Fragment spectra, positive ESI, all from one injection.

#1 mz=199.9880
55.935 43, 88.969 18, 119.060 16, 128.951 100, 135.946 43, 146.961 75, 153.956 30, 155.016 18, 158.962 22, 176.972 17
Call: Likely inorganic or metal-containing ion. Confidence 0.80. Retention 6.4 min.

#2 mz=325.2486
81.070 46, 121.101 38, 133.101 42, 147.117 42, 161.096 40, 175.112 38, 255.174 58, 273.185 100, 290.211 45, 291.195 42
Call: Ion formula C18H33N2O3+; adduct and structure open. A better scan would help confirm this. Confidence 0.94. Retention 6.4 min.
Peak formulas, by exact mass: 290.211: C18H28NO2+ (H2O + NH3 lost); 175.112: C12H15O+; 161.096: C11H13O+; 147.117: C11H15+; 133.101: C10H13+; 121.101: C9H13+; 81.070: C6H9+

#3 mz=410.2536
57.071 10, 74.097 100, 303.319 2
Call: Ion formula probably C22H36NO6+. Confidence 0.68. Retention 6.3 min.
Structure candidates for C22H35NO6 [M+H]+, most likely first: CCCCNC(=O)C1OC2OC3(CCCCC3)OC2C2OC3(CCCCC3)OC12 (25%); something else (75%)
Peak formulas, by exact mass: 74.097: C4H12N+; 57.071: C4H9+

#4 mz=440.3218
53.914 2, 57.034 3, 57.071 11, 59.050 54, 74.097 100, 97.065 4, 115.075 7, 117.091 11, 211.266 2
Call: Ion formula probably C21H46NO8+. Confidence 0.61. Retention 6.4 min.
Peak formulas, by exact mass: 117.091: C6H13O2+; 115.075: C6H11O2+; 59.050: C3H7O+; 57.071: C4H9+

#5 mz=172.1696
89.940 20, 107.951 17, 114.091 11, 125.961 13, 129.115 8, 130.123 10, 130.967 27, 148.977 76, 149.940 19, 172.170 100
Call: Ion formula probably C10H22NO+. Much of the strong signal is not assigned to this ion. Retention 6.3 min.

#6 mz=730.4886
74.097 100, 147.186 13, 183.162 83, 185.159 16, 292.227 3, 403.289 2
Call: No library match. Ranked ion formulas (unconfirmed): C42H68NO9+ 0.62. The first would be C42H67NO9 as [M+H]+. Fragments with one fitting formula: 74.097 C4H12N+. Retention 6.4 min.

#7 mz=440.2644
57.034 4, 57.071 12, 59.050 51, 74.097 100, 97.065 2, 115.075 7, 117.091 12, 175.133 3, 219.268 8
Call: Ion formula probably C23H38NO7+. Another ion of the same compound would help confirm this. Confidence 0.84. Retention 6.4 min.
Peak formulas, by exact mass: 117.091: C6H13O2+; 115.075: C6H11O2+; 74.097: C4H12N+; 59.050: C3H7O+; 57.071: C4H9+

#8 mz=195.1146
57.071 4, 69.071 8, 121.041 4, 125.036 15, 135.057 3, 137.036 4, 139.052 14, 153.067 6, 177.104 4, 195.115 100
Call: [M+H]+ of C8H19O3P; a weak lead is Octylphosphonic acid, CCCCCCCCP(=O)(O)O or something close to it. Confidence 0.62. Retention 6.3 min.
Structure candidates for C8H19O3P [M+H]+, most likely first: Octylphosphonic acid, CCCCCCCCP(=O)(O)O (42%); something else (58%)
Peak formulas, by exact mass: 195.115: C8H20O3P+ precursor; 153.067: C5H14O3P+ (C3H6 lost); 139.052: C4H12O3P+ (C4H8 lost); 137.036: C4H10O3P+ (C4H10 lost); 125.036: C3H10O3P+ (C5H10 lost); 69.071: C5H9+; 57.071: C4H9+

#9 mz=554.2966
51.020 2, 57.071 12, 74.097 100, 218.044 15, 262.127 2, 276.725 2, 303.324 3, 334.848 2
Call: Ion formula probably C28H44NO10+. A better scan would help confirm this. Confidence 0.72. Retention 6.3 min.
Peak formulas, by exact mass: 74.097: C4H12N+; 57.071: C4H9+

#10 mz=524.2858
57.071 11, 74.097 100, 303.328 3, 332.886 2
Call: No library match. Ranked ion formulas (unconfirmed): C27H42NO9+ 0.50. Fragments with one fitting formula: 74.097 C4H12N+. Retention 6.3 min.

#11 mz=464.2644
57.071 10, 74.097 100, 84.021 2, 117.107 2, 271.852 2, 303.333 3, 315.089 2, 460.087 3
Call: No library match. Ranked ion formulas (unconfirmed): C25H38NO7+ 0.39. Fragments with one fitting formula: 74.097 C4H12N+. Retention 6.2 min.

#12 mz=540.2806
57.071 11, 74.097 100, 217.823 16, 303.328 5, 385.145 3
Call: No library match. Ranked ion formulas (unconfirmed): C27H42NO10+ 0.44. Fragments with one fitting formula: 74.097 C4H12N+, 57.071 C4H9+. Retention 6.2 min.

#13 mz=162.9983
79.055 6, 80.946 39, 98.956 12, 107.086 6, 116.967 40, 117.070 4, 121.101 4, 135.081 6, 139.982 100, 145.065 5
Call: Likely inorganic or metal-containing ion. A better scan would help confirm this. Confidence 0.78. Retention 6.3 min.

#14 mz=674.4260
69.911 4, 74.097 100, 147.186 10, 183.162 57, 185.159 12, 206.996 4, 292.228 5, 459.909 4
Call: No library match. Ranked ion formulas (unconfirmed): C38H60NO9+ 0.36. Fragments with one fitting formula: 74.097 C4H12N+. Retention 6.4 min.

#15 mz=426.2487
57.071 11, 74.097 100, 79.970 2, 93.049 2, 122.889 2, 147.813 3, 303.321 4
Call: Ion formula probably C22H36NO7+. A better scan would help confirm this. Confidence 0.87. Retention 6.4 min.
Peak formulas, by exact mass: 74.097: C4H12N+; 57.071: C4H9+

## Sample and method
Source given for the study: environmental samples
MS platform: Q Exactive
Study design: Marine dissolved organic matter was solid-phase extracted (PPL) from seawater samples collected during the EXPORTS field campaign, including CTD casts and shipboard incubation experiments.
Method: LC-MS/MS positive mode, Q Exactive
Material: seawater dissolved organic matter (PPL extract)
Setting: CTD cast seawater
Study: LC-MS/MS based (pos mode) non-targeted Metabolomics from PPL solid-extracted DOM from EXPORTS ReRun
